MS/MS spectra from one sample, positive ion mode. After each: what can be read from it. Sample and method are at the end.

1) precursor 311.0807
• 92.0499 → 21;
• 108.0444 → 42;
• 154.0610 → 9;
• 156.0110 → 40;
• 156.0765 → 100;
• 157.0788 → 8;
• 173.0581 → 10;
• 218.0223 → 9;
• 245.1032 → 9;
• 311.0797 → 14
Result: Likely Sulfadimethoxine, COc1cc(NS(=O)(=O)c2ccc(N)cc2)nc(OC)n1 (C12H14N4O4S, [M+H]+). Confidence 0.79. Elutes at 4.4 min.
Candidates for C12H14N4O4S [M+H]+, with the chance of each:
- Sulfadimethoxine, COc1cc(NS(=O)(=O)c2ccc(N)cc2)nc(OC)n1: 79%
- sulphamoprine, COc1cc(OC)nc(NS(=O)(=O)c2ccc(N)cc2)n1: 9%
- Sulfadoxine, COc1ncnc(NS(=O)(=O)c2ccc(N)cc2)c1OC: 5%
- other: 7%
Fragment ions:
- 92.0499: C6H6N+ (*c1ccc(N)cc1)
- 108.0444: C6H6NO+
- 154.0610: C6H8N3O2+ (*Nc1cc(OC)nc(OC)n1)
- 156.0110: C6H6NO2S+ (*S(=O)(=O)c1ccc(N)cc1)
- 156.0765: C6H10N3O2+ (*Nc1cc(OC)nc(OC)n1)
- 218.0223: C6H8N3O4S+ (*S(=O)(=O)Nc1cc(OC)nc(OC)n1)
- 245.1032: C12H13N4O2+ loss of H2O2S
- 311.0797: C12H15N4O4S+ precursor

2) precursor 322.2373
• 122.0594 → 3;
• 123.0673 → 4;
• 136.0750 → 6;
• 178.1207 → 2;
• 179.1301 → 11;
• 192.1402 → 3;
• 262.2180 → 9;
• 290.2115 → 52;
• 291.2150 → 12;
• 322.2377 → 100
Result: Tentatively methyl 12-(5-hydroxy-6-methyl-2-pyridinyl)dodecanoate, COC(=O)CCCCCCCCCCCc1ccc(O)c(C)n1 or a related isomer (C19H31NO3, [M+H]+). Confidence 0.51. Elutes at 5.3 min.
Candidates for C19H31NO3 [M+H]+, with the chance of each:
- methyl 12-(5-hydroxy-6-methyl-2-pyridinyl)dodecanoate, COC(=O)CCCCCCCCCCCc1ccc(O)c(C)n1: 27%
- other: 73%
Fragment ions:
- 122.0594: C7H8NO+
- 136.0750: C8H10NO+ loss of C11H22O2
- 179.1301: C11H17NO+•
- 262.2180: C17H28NO+ loss of C2H4O2
- 290.2115: C18H28NO2+ loss of CH4O
- 322.2377: C19H32NO3+ precursor

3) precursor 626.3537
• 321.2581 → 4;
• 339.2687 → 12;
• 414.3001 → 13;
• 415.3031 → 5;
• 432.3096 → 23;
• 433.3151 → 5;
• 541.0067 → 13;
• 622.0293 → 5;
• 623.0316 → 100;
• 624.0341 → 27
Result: Likely formula C32H51NO11 ([M+H]+, ion C32H52NO11+). Some main peaks are unassigned, so the spectrum may be mixed. Elutes at 5.3 min.

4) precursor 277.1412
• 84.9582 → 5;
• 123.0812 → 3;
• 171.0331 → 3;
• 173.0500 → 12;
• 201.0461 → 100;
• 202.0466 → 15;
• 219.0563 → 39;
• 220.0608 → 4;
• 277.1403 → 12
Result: Composition C14H22NaO4+; not identified further. This ion alone may not settle the call. Some main peaks are unassigned, so the spectrum may be mixed. Elutes at 5.5 min.

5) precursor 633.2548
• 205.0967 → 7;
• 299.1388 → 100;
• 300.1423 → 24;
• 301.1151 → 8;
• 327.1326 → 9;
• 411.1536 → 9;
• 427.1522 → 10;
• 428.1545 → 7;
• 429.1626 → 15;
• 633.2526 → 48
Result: Tentative composition C33H37N4O9+. Confidence 0.66. Elutes at 5.7 min.
Fragment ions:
- 205.0967: C11H13N2O2+
- 299.1388: C17H19N2O3+
- 301.1151: C11H17N4O6+
- 327.1326: C18H19N2O4+
- 411.1536: C22H23N2O6+
- 429.1626: C17H25N4O9+
- 633.2526: C33H37N4O9+ precursor

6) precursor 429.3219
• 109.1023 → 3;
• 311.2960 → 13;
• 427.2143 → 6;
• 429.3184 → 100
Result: Composition C24H45O6+; not identified further. A better scan would help confirm this. Confidence 0.92. Elutes at 7.8 min.
Fragment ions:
- 311.2960: C20H39O2+ loss of C4H6O4
- 429.3184: C24H45O6+ precursor

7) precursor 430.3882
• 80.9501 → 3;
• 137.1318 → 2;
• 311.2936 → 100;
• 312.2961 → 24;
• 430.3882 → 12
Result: Composition C25H52NO4+; not identified further. A better scan would help confirm this. Confidence 0.93. Elutes at 8.0 min.
Fragment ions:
- 311.2936: C20H39O2+ loss of C5H13NO2
- 430.3882: C25H52NO4+ precursor

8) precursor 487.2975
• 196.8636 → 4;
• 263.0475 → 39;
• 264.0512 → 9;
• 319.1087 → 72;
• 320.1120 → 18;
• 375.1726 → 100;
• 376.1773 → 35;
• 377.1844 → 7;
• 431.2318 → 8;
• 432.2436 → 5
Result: Tentatively CC(C)(C)c1cc2c(c(C(C)(C)C)c1)OP(=O)(O)Oc1c(cc(C(C)(C)C)cc1C(C)(C)C)C2 (C29H43O4P, [M+H]+). Confidence 0.52. Elutes at 8.2 min.
Candidates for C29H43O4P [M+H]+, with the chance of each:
- CC(C)(C)c1cc2c(c(C(C)(C)C)c1)OP(=O)(O)Oc1c(cc(C(C)(C)C)cc1C(C)(C)C)C2: 52%
- CC(C)(C)c1ccc2c(C(C)(C)C)c1Cc1c(C(C)(C)C)ccc(c1C(C)(C)C)OP(=O)(O)O2: 4%
- COP1(=O)Oc2c(cc(C(C)(C)C)cc2C(C)(C)C)-c2cc(C(C)(C)C)cc(C(C)(C)C)c2O1: 4%
- CC(C)(C)c1cc2c(c(C(C)(C)C)c1)Cc1c(cc(C(C)(C)C)cc1C(C)(C)C)OP(=O)(O)O2: 4%
- other: 36%
Fragment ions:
- 319.1087: C17H20O4P+ loss of C12H24
- 375.1726: C21H28O4P+ loss of C8H16
- 431.2318: C25H36O4P+ loss of C4H8

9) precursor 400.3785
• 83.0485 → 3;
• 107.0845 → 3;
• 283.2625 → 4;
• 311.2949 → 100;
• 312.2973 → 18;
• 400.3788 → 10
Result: Tentative composition C24H50NO3+. Confidence 0.86. Elutes at 8.3 min.
Candidates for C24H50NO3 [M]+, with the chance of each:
- 2-hydroxyethyl-dimethyl-(2-octadecanoyloxyethyl)azanium, CCCCCCCCCCCCCCCCCC(=O)OCC[N+](C)(C)CCO: 45%
- other: 55%
Fragment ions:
- 311.2949: C20H39O2+ loss of C4H11NO
- 400.3788: C24H50NO3+ precursor

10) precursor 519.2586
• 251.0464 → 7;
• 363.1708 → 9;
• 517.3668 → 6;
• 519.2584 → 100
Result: Tentative composition C32H36N2NaO3+. This ion alone may not settle the call. Confidence 0.52. Elutes at 8.4 min.

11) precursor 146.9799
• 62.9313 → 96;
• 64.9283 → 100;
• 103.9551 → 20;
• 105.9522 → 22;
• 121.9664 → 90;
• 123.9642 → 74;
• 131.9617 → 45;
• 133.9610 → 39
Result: Likely inorganic or metal-containing ion. Confidence 0.80. Elutes at 8.6 min.

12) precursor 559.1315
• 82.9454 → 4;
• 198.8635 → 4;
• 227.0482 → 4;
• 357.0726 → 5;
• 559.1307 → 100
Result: Likely siloxane background ion. A better scan would help confirm this. Confidence 0.93. Elutes at 9.0 min.

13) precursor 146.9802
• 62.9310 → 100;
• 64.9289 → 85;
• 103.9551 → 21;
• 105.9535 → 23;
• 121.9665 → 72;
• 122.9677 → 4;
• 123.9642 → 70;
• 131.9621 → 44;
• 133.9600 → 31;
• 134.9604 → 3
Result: Likely inorganic or metal-containing ion. Confidence 0.80. Elutes at 9.2 min.

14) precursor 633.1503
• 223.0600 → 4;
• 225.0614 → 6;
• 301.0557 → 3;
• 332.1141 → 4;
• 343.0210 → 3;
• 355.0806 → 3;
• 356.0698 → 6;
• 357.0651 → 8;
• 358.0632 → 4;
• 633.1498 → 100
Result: Likely siloxane background ion. A better scan would help confirm this. Confidence 0.93. Elutes at 9.6 min.

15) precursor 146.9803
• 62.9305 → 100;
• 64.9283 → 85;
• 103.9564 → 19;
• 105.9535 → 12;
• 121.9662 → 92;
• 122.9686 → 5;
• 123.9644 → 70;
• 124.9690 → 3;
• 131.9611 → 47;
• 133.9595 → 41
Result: Likely inorganic or metal-containing ion. Confidence 0.80. Elutes at 9.7 min.

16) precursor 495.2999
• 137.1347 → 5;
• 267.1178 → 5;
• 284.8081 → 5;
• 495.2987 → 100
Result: Tentative composition C33H39N2O2+. A better scan would help confirm this. Elutes at 9.8 min.

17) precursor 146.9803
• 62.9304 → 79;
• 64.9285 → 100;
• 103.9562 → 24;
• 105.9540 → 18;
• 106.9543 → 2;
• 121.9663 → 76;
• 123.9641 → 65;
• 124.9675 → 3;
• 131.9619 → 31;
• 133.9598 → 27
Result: Likely inorganic or metal-containing ion. Confidence 0.80. Elutes at 10.2 min.

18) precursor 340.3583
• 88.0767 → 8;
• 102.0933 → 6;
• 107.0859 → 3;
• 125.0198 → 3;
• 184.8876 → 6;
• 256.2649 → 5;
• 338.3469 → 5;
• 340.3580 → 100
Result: Tentative composition C22H46NO+. Elutes at 10.3 min.

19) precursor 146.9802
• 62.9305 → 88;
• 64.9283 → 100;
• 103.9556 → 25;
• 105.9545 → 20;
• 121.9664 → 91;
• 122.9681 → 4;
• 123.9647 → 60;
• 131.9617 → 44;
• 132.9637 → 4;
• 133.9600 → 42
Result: Likely inorganic or metal-containing ion. Confidence 0.80. Elutes at 10.7 min.

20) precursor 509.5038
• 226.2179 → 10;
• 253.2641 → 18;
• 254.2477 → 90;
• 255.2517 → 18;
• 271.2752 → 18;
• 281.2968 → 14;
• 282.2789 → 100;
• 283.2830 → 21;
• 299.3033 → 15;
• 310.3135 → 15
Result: Likely formula C32H64N2O2 ([M+H]+, ion C32H65N2O2+). A better scan would help confirm this. Confidence 0.84. Elutes at 11.1 min.
Fragment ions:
- 253.2641: C16H33N2+
- 254.2477: C16H32NO+
- 271.2752: C16H35N2O+
- 281.2968: C18H37N2+
- 282.2789: C18H36NO+

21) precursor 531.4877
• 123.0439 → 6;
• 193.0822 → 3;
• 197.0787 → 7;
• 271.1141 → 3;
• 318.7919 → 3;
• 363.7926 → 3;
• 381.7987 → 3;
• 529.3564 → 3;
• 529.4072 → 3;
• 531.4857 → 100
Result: Composition C32H64N2NaO2+; not identified further. This ion alone may not settle the call. Elutes at 11.1 min.

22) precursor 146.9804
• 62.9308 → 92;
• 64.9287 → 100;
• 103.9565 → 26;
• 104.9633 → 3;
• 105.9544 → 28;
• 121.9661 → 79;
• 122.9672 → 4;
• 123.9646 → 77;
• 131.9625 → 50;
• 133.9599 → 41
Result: Likely inorganic or metal-containing ion. Confidence 0.80. Elutes at 11.5 min.

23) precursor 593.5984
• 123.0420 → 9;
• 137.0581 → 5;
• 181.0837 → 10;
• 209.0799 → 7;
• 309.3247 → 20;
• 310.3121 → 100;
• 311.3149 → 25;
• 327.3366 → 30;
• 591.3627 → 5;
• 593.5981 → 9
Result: Tentatively CCCCCCCCCCCCCCCCCC(=O)NCCNC(=O)CCCCCCCCCCCCCCCCC or a related isomer (C38H76N2O2, [M+H]+). A better scan would help confirm this. Confidence 0.61. Elutes at 11.7 min.
Candidates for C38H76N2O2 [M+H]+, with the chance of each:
- CCCCCCCCCCCCCCCCCC(=O)NCCNC(=O)CCCCCCCCCCCCCCCCC: 61%
- CC(C)CCCCCCCCCCCCCCC(=O)NCCNC(=O)CCCCCCCCCCCCCCC(C)C: 6%
- other: 33%
Fragment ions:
- 309.3247: C20H41N2+
- 310.3121: C20H40NO+
- 327.3366: C20H43N2O+
- 593.5981: C38H77N2O2+ precursor

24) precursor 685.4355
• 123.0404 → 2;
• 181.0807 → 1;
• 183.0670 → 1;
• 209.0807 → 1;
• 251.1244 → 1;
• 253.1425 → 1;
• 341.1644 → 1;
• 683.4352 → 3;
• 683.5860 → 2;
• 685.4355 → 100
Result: Composition C42H63NaO4P+; not identified further. This ion alone may not settle the call. Elutes at 11.8 min.

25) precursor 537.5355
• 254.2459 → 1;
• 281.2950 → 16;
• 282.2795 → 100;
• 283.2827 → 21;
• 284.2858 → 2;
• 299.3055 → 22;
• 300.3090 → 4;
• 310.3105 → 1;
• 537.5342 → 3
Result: Tentatively N-[2-(hexadecanoylamino)ethyl]hexadecanamide, CCCCCCCCCCCCCCCC(=O)NCCNC(=O)CCCCCCCCCCCCCCC or a related isomer (C34H68N2O2, [M+H]+). Likely class: Fatty Acyls. Confidence 0.68. Elutes at 11.9 min.
Candidates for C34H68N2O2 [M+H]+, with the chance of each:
- N-[2-(hexadecanoylamino)ethyl]hexadecanamide, CCCCCCCCCCCCCCCC(=O)NCCNC(=O)CCCCCCCCCCCCCCC: 68%
- other: 32%
Fragment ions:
- 281.2950: C18H37N2+
- 282.2795: C18H36NO+
- 299.3055: C18H39N2O+
- 537.5342: C34H69N2O2+ precursor

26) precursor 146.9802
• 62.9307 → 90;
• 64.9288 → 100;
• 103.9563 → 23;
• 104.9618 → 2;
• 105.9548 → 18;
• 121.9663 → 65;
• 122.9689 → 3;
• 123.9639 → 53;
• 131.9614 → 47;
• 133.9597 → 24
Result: Likely inorganic or metal-containing ion. Confidence 0.80. Elutes at 12.0 min.

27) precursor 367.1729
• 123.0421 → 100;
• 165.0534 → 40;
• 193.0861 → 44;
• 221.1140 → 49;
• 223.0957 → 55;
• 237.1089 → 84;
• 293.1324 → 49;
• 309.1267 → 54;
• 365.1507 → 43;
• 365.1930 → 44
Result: Tentative composition C17H28NaO7+. This spectrum alone may not be enough to confirm it. Confidence 0.70. Elutes at 12.2 min.
Fragment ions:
- 123.0421: C5H8NaO2+
- 193.0861: C11H13O3+ loss of C6H15NaO4
- 221.1140: C11H18NaO3+ loss of C6H10O4
- 223.0957: C12H15O4+ loss of C5H13NaO3
- 237.1089: C11H18NaO4+ loss of C6H10O3

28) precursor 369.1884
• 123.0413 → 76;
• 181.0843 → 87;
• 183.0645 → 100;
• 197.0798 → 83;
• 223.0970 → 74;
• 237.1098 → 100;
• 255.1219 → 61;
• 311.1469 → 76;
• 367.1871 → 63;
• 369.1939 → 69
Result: Likely formula C17H30O7 ([M+Na]+, ion C17H30NaO7+). A better scan would help confirm this. Confidence 0.83. Elutes at 12.4 min.
Fragment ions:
- 123.0413: C5H8NaO2+
- 181.0843: C8H14NaO3+ loss of C9H16O4
- 183.0645: C9H11O4+ loss of C8H19NaO3
- 197.0798: C10H13O4+ loss of C7H17NaO3
- 237.1098: C11H18NaO4+ loss of C6H12O3
- 255.1219: C13H19O5+ loss of C4H11NaO2

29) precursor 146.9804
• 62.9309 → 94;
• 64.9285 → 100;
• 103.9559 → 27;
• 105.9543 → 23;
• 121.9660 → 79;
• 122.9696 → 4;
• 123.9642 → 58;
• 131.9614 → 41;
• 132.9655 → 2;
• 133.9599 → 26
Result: Likely inorganic or metal-containing ion. Confidence 0.80. Elutes at 12.6 min.

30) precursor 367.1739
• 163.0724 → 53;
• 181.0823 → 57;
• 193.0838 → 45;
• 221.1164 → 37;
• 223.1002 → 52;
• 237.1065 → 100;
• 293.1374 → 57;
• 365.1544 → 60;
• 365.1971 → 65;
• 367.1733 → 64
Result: Tentative composition C19H27O7+. Some main peaks are unassigned, so the spectrum may be mixed. Elutes at 12.9 min.

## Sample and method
Organism or sample type: Homo sapiens
Mass spectrometer: maXis
Preparation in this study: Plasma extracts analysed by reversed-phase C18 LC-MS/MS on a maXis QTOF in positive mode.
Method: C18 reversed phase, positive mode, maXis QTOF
Material: blood plasma
Project: ONR - Human-Plasma - QTOF
Repository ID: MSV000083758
